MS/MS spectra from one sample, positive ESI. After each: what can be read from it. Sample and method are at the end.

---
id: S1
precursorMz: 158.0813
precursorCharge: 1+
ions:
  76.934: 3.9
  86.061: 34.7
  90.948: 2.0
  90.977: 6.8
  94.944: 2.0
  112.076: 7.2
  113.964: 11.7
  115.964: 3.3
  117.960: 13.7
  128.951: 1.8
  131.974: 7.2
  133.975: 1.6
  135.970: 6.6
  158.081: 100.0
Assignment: Tentative composition C7H12NO3+. Eluted at 7.8 min.

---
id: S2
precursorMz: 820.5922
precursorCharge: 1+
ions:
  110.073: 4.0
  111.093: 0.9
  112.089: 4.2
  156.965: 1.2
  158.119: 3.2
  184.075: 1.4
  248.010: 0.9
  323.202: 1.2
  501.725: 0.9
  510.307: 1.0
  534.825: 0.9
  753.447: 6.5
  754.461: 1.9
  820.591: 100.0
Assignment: Tentative composition C45H83NNaO10+. This ion alone may not settle the call. Eluted at 7.4 min.

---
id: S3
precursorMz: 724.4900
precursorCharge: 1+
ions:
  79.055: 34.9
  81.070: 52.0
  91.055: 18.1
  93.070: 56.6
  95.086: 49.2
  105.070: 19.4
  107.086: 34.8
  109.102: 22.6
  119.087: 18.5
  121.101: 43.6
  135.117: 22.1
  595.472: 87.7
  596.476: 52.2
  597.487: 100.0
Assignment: Tentative composition C40H71NO8P+. Estimated probability 0.86. Eluted at 7.7 min.
Peak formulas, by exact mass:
- 79.055 C6H7+
- 81.070 C6H9+
- 91.055 C7H7+
- 93.070 C7H9+
- 95.086 C7H11+
- 105.070 C8H9+
- 107.086 C8H11+
- 109.102 C8H13+
- 121.101 C9H13+
- 135.117 C10H15+

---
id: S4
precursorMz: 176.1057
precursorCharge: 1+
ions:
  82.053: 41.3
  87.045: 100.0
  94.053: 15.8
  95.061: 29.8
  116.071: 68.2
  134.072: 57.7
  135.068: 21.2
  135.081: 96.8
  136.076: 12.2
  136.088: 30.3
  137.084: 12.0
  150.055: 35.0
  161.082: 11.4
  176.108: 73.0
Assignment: Tentative composition C11H14NO+. Eluted at 7.5 min.

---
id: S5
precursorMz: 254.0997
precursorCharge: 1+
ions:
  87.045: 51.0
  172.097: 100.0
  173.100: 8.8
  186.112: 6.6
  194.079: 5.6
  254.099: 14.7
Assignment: [M+Na]+ of C10H17NO5; best candidate, uncertain: 2-[acetyl(2-acetyloxyethyl)amino]ethyl acetate, CC(=O)OCCN(CCOC(C)=O)C(C)=O. Class: Carboxylic acids and derivatives. Estimated probability 0.65. Eluted at 7.0 min.
Possible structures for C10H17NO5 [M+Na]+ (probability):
- 2-[acetyl(2-acetyloxyethyl)amino]ethyl acetate, CC(=O)OCCN(CCOC(C)=O)C(C)=O, p=0.65
- none of these, p=0.35
Peak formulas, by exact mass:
- 87.045 C4H7O2+
- 172.097 C8H14NO3+
- 186.112 C9H16NO3+
- 194.079 C8H13NNaO3+
- 254.099 precursor

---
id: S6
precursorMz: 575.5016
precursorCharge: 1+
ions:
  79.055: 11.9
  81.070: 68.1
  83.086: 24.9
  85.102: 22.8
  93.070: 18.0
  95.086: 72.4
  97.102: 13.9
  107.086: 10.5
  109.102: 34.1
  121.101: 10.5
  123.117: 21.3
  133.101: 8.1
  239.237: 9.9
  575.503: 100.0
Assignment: Tentative composition C37H67O4+. The call may need more than this one scan. Estimated probability 0.71. Eluted at 7.8 min.
Peak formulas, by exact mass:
- 79.055 C6H7+
- 81.070 C6H9+
- 83.086 C6H11+
- 85.102 C6H13+
- 93.070 C7H9+
- 95.086 C7H11+
- 97.102 C7H13+
- 107.086 C8H11+
- 109.102 C8H13+
- 121.101 C9H13+
- 123.117 C9H15+
- 133.101 C10H13+
- 239.237 C16H31O+
- 575.503 precursor

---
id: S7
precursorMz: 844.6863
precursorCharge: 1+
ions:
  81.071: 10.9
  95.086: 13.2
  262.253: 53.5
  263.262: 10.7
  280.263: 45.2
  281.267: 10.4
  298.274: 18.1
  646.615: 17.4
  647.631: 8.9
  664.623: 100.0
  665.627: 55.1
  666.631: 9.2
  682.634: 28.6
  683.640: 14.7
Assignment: Tentatively the lipid HexCer 42:1;O4 (C48H93NO10, [M+H]+). Estimated probability 0.61. Eluted at 7.5 min.
Peak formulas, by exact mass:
- 81.071 C6H9+
- 95.086 C7H11+
- 262.253 C18H32N+
- 280.263 C18H34NO+
- 646.615 C42H80NO3+
- 664.623 C42H82NO4+
- 665.627 C46H81O2+
- 682.634 C42H84NO5+

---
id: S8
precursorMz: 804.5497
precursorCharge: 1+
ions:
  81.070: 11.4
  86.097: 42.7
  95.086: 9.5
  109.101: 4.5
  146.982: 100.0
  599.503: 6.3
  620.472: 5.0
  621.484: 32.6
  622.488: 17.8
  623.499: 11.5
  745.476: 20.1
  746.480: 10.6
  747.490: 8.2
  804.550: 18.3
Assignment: Tentatively the lipid PC 36:4 (C44H80NO8P, [M+Na]+). Estimated probability 0.59. Eluted at 7.7 min.
Peak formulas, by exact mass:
- 81.070 C6H9+
- 86.097 C5H12N+
- 95.086 C7H11+
- 109.101 C8H13+
- 146.982 C2H5NaO4P+
- 804.550 precursor

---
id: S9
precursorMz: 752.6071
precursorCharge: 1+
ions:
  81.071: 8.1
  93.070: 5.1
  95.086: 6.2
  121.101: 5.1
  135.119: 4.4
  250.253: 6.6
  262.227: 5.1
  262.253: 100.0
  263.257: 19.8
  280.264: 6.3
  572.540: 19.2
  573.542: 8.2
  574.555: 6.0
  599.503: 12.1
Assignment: Tentatively the lipid HexCer 38:3;O2 (C44H81NO8, [M+H]+). Estimated probability 0.51. Eluted at 7.5 min.
Peak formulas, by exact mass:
- 81.071 C6H9+
- 93.070 C7H9+
- 95.086 C7H11+
- 121.101 C9H13+
- 250.253 C17H32N+
- 262.253 C18H32N+
- 280.264 C18H34NO+
- 572.540 C38H70NO2+

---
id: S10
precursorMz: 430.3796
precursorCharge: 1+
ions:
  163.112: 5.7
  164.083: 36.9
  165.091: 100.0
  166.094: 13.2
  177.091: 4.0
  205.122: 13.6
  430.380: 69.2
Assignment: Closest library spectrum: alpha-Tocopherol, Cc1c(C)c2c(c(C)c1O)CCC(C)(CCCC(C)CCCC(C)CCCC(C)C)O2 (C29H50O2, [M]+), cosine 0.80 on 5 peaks; too weak to name it. Eluted at 7.1 min.

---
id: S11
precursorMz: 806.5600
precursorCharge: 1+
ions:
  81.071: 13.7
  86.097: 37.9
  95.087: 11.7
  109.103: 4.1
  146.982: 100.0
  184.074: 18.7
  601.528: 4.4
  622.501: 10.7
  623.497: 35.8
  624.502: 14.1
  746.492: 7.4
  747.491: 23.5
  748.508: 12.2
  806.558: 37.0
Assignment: Probably PC 36:4, C44H80NO8P, as [M+Na]+. What was isolated is the M+2 isotope of that ion. Estimated probability 0.70. Eluted at 7.4 min.

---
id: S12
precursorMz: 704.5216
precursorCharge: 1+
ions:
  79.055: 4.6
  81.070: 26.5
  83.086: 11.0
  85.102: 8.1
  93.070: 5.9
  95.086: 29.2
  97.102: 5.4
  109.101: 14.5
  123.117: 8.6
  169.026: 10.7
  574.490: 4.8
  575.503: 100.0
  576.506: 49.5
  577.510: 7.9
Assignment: Composition C38H75NO8P+; not identified further. Class: Glycerophospholipids. Estimated probability 0.97. Eluted at 7.1 min.
Peak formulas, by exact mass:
- 79.055 C6H7+
- 81.070 C6H9+
- 83.086 C6H11+
- 85.102 C6H13+
- 93.070 C7H9+
- 95.086 C7H11+
- 97.102 C7H13+
- 109.101 C8H13+
- 123.117 C9H15+
- 169.026 C4H10O5P+

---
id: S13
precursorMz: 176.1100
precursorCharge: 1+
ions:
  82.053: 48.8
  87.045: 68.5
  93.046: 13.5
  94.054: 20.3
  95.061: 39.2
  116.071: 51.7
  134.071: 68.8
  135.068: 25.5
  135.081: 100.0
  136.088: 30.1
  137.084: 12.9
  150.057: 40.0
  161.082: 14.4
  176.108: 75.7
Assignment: Tentative composition C11H14NO+. Eluted at 6.9 min.

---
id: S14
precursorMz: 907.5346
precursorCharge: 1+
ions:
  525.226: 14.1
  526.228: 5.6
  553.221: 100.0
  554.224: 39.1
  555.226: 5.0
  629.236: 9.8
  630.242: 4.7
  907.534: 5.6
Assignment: Tentative composition C55H72N4NaO6+. Estimated probability 0.51. Eluted at 6.9 min.
Possible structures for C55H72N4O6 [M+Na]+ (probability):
- Pheophytin-b, C=Cc1c(C)c2cc3nc(c4c5[nH]c(cc6nc(cc1[nH]2)C(C=O)=C6CC)c(C)c5C(=O)C4C(=O)OC)C(CCC(=O)OCC=C(C)CCCC(C)CCCC(C)CCCC(C)C)C3C, p=0.13
- none of these, p=0.87
Peak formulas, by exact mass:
- 553.221 C33H30N4NaO3+
- 629.236 C35H34N4NaO6+
- 907.534 precursor

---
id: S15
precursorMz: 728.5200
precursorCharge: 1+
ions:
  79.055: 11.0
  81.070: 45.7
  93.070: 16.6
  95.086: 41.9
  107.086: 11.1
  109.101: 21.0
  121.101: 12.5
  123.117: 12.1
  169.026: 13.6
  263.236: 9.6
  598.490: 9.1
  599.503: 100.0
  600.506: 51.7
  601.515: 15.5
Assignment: Tentative composition C40H75NO8P+. Estimated probability 0.85. Eluted at 7.0 min.
Peak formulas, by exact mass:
- 79.055 C6H7+
- 81.070 C6H9+
- 93.070 C7H9+
- 95.086 C7H11+
- 107.086 C8H11+
- 109.101 C8H13+
- 121.101 C9H13+
- 123.117 C9H15+
- 169.026 C4H10O5P+

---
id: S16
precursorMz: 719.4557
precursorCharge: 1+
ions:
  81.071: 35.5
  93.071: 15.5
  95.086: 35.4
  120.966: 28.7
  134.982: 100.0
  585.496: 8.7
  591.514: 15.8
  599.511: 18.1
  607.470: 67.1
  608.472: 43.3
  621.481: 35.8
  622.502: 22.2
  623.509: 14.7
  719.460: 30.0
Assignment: Precursor loses H3PO4 to 621.481. Low-mass fragments fit 95.086 C7H11+. Eluted at 7.3 min.

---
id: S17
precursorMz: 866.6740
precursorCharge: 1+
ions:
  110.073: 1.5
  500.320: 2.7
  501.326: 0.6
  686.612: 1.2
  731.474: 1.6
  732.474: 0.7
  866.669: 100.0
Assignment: C48H93NNaO10+; most likely C48H93NO10 as [M+Na]+. No structure assigned. This scan alone may not settle the call. Estimated probability 0.76. Eluted at 7.3 min.
Peak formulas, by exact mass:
- 500.320 C24H47NNaO8+
- 866.669 precursor

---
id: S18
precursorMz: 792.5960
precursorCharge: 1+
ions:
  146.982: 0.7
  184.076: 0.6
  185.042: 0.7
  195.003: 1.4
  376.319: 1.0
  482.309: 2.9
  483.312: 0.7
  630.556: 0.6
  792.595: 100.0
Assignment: Probably HexCer 38:2;O3, C44H83NO9, as [M+Na]+. Estimated probability 0.76. Eluted at 7.5 min.
Peak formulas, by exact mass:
- 184.076 C12H10NO+
- 185.042 C6H10NaO5+
- 376.319 C22H43NNaO2+
- 482.309 C24H45NNaO7+
- 792.595 precursor

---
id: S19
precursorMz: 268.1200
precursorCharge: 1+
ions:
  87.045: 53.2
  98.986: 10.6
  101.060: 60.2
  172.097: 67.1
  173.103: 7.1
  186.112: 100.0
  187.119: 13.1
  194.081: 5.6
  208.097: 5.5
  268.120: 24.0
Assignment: Low-mass fragments fit 101.060 C5H9O2+, 87.045 C4H7O2+. Eluted at 7.1 min.

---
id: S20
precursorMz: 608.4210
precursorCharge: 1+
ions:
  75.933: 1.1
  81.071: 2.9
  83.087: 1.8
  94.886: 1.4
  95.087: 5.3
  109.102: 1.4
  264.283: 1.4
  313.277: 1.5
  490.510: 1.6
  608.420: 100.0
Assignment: C36H60NNaO3P+; most likely C36H60NO3P as [M+Na]+. No structure assigned. Class: Benzene and substituted derivatives. This ion alone may not settle the call. Estimated probability 0.77. Eluted at 7.2 min.
Peak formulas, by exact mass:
- 83.087 C6H11+
- 95.087 C7H11+
- 109.102 C8H13+
- 313.277 C22H35N+•
- 608.420 precursor

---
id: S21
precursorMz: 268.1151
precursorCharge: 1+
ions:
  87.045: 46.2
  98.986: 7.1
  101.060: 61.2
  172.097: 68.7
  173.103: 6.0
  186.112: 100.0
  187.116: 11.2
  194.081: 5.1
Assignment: C11H19NNaO5+; most likely C11H19NO5 as [M+Na]+. No structure assigned. This ion alone may not settle the call. Estimated probability 0.72. Eluted at 7.2 min.
Peak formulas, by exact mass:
- 87.045 C4H7O2+
- 101.060 C5H9O2+
- 172.097 C8H14NO3+
- 186.112 C9H16NO3+
- 194.081 C10H12NO3+

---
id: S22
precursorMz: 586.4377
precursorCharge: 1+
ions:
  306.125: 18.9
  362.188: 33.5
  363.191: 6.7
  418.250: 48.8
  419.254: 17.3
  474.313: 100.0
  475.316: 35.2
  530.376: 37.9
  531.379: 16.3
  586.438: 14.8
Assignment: C36H61NO3P+; most likely C36H60NO3P as [M+H]+. No structure assigned. Class: Benzene and substituted derivatives. Estimated probability 0.83. Eluted at 7.1 min.
Possible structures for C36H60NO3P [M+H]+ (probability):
- CCCCN(CCCC)P(=O)(Oc1ccc(C(C)(C)C)cc1C(C)(C)C)Oc1ccc(C(C)(C)C)cc1C(C)(C)C (in silico), p=0.11
- CC(C)(C)c1cc(C(C)(C)C)c(OP(N)(=O)Oc2c(C(C)(C)C)cc(C(C)(C)C)cc2C(C)(C)C)c(C(C)(C)C)c1 (in silico), p=0.03
- none of these, p=0.86
Peak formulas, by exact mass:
- 306.125 C16H21NO3P+
- 362.188 C20H29NO3P+
- 418.250 C24H37NO3P+
- 474.313 C28H45NO3P+
- 530.376 C32H53NO3P+
- 586.438 precursor

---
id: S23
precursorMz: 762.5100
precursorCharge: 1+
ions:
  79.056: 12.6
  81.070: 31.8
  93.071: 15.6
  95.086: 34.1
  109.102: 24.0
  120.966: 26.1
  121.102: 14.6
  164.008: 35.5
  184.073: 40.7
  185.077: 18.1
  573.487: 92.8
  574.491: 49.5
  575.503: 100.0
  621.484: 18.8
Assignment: Low-mass fragments fit 121.102 C9H13+, 109.102 C8H13+, 95.086 C7H11+, 81.070 C6H9+. Eluted at 7.2 min.

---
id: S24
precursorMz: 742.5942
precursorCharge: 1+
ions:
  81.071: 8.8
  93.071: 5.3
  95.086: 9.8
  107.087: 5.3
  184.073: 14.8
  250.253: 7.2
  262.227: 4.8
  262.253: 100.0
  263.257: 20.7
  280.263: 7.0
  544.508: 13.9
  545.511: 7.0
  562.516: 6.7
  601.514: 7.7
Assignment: Low-mass fragments fit 95.086 C7H11+, 81.071 C6H9+. Eluted at 7.0 min.

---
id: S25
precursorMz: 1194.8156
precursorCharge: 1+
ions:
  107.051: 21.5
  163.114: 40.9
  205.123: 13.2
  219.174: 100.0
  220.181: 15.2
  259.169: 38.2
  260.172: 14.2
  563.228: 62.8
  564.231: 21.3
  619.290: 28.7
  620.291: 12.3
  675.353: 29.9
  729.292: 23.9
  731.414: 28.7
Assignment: Tentative composition C73H112NO12+. This ion alone may not settle the call. Eluted at 6.9 min.

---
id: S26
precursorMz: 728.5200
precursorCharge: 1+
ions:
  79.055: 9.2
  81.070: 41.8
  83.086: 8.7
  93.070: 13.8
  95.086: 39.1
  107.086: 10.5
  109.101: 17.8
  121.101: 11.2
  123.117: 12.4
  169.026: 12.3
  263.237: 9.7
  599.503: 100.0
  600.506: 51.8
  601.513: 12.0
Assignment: Tentative composition C40H75NO8P+. Estimated probability 0.79. Eluted at 7.6 min.
Peak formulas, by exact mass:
- 79.055 C6H7+
- 81.070 C6H9+
- 83.086 C6H11+
- 93.070 C7H9+
- 95.086 C7H11+
- 107.086 C8H11+
- 109.101 C8H13+
- 121.101 C9H13+
- 123.117 C9H15+
- 169.026 C4H10O5P+
- 599.503 C39H67O4+

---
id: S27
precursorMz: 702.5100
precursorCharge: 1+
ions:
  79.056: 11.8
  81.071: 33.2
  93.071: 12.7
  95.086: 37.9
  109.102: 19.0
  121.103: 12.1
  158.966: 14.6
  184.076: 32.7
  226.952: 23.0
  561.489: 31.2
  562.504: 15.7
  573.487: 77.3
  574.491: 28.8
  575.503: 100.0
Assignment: Tentative composition C38H73NO8P+. Estimated probability 0.68. Eluted at 7.7 min.
Peak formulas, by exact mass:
- 81.071 C6H9+
- 95.086 C7H11+
- 109.102 C8H13+
- 184.076 C12H10NO+
- 561.489 C36H65O4+
- 573.487 C37H65O4+

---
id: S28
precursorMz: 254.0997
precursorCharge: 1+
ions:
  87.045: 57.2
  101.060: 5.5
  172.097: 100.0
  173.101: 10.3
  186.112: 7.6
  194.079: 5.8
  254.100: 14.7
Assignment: [M+Na]+ of C10H17NO5; best candidate, uncertain: 2-[acetyl(2-acetyloxyethyl)amino]ethyl acetate, CC(=O)OCCN(CCOC(C)=O)C(C)=O. Class: Carboxylic acids and derivatives. Estimated probability 0.65. Eluted at 7.5 min.
Possible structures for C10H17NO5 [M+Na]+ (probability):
- 2-[acetyl(2-acetyloxyethyl)amino]ethyl acetate, CC(=O)OCCN(CCOC(C)=O)C(C)=O, p=0.65
- none of these, p=0.35
Peak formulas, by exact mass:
- 87.045 C4H7O2+
- 101.060 C5H9O2+
- 172.097 C8H14NO3+
- 186.112 C9H16NO3+
- 194.079 C8H13NNaO3+
- 254.100 precursor

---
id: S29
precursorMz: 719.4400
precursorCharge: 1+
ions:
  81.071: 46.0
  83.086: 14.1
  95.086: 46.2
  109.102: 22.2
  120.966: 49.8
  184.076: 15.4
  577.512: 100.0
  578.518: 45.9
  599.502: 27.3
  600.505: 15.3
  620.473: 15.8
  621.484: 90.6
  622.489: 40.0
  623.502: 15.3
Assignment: Low-mass fragments fit 109.102 C8H13+, 95.086 C7H11+, 83.086 C6H11+, 81.071 C6H9+. Eluted at 7.8 min.

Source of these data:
Species: Zea mays
Instrument: Q-Exactive
Run details: health: healthy; method: Q-Exactive LC-MS/MS
Dataset: 3D-Maize I
Tags: Maize, Metabolomics, LC-MS/MS
